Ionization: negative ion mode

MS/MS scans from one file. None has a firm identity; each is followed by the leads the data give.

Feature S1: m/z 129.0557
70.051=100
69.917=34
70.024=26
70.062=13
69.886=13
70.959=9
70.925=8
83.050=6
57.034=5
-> Composition C6H9O3-; not identified further. Some main peaks are unassigned, so the spectrum may be mixed.

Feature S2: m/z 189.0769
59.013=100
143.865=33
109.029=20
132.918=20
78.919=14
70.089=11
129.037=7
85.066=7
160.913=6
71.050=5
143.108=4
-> Unassigned.

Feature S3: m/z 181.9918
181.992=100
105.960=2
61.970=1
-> Tentatively Saccharin, O=C1NS(=O)(=O)c2ccccc21 (C7H5NO3S, [M-H]-). Likely class: Benzothiazoles.
Annotated peaks: 105.960 = CNO3S- loss of C6H4 | 181.992 = C7H4NO3S- (precursor)
Candidates for C7H5NO3S [M-H]-, with the chance of each: 0.64 Saccharin, O=C1NS(=O)(=O)c2ccccc21 | 0.36 none of these

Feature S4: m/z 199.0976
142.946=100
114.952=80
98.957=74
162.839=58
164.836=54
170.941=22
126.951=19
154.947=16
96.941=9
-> Ion formula probably C10H15O4-. Some main peaks are unassigned, so the spectrum may be mixed.

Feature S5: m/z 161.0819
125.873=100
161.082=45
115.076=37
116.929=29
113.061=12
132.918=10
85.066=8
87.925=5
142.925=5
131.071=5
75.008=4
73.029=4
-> Ion formula probably C7H13O4-.

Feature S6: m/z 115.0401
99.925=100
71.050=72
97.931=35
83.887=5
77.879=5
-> Likely formula C5H8O3 ([M-H]-, ion C5H7O3-).

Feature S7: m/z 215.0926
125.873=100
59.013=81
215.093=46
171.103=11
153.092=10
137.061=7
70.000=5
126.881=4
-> Likely formula C10H16O5 ([M-H]-, ion C10H15O5-).
Annotated peaks: 59.013 = C2H3O2- | 137.061 = C8H9O2- loss of C2H6O3 | 153.092 = C9H13O2- loss of CH2O3 | 171.103 = C9H15O3- loss of CO2 | 215.093 = C10H15O5- (precursor)

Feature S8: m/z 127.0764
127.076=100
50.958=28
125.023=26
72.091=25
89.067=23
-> Composition C7H11O2-; not identified further.

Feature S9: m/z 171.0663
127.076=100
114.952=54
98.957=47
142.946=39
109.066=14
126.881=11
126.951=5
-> Likely formula C8H12O4 ([M-H]-, ion C8H11O4-). Some main peaks are unassigned, so the spectrum may be mixed.

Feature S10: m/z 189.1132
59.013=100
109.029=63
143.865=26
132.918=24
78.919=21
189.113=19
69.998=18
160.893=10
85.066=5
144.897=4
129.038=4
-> Ion formula probably C9H17O4-. The call may need more than this one scan.
Annotated peaks: 59.013 = C2H3O2- | 85.066 = C5H9O- | 109.029 = C6H5O2- loss of C3H12O2 | 189.113 = C9H17O4- (precursor)

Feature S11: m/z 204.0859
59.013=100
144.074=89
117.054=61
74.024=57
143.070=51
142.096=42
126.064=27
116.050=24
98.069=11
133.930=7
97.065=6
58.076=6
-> Unassigned.

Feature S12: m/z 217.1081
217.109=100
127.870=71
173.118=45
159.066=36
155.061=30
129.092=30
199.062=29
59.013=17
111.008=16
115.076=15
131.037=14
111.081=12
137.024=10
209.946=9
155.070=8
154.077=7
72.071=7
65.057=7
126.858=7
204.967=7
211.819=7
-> Ion formula probably C10H17O5-.
Annotated peaks: 59.013 = C2H3O2- | 111.008 = C5H3O3- | 111.081 = C7H11O- | 115.076 = C6H11O2- | 129.092 = C7H13O2- loss of C3H4O3 | 137.024 = C7H5O3- loss of C3H12O2 | 155.070 = C8H11O3- loss of C2H6O2 | 159.066 = C7H11O4- loss of C3H6O | 173.118 = C9H17O3- loss of CO2 | 217.109 = C10H17O5- (precursor)

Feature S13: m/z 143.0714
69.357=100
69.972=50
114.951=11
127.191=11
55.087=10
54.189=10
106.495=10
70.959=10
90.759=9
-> Composition C7H11O3-; not identified further. Some main peaks are unassigned, so the spectrum may be mixed.

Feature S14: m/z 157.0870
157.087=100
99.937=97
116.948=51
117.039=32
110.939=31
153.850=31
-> Composition C8H13O3-; not identified further. Some main peaks are unassigned, so the spectrum may be mixed.

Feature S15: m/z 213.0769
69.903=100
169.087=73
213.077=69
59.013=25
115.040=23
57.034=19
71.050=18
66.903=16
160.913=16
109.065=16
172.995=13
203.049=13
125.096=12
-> Ion formula probably C10H13O5-.
Annotated peaks: 57.034 = C3H5O- | 59.013 = C2H3O2- | 71.050 = C4H7O- | 109.065 = C7H9O- | 115.040 = C5H7O3- loss of C5H6O2 | 125.096 = C8H13O- loss of C2O4 | 169.087 = C9H13O3- loss of CO2 | 213.077 = C10H13O5- (precursor)
Candidates for C10H14O5 [M-H]-, with the chance of each: 0.06 1,2,2-trimethyl-5-oxocyclopentane-1,3-dicarboxylic acid, CC1(C(=O)O)C(=O)CC(C(=O)O)C1(C)C | 0.05 1,6-dimethyl-2-oxocyclohexane-1,3-dicarboxylic acid, CC1CCC(C(=O)O)C(=O)C1(C)C(=O)O | 0.89 none of these

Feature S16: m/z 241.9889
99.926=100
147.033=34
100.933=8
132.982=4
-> Reads as inorganic or metal-containing ion.
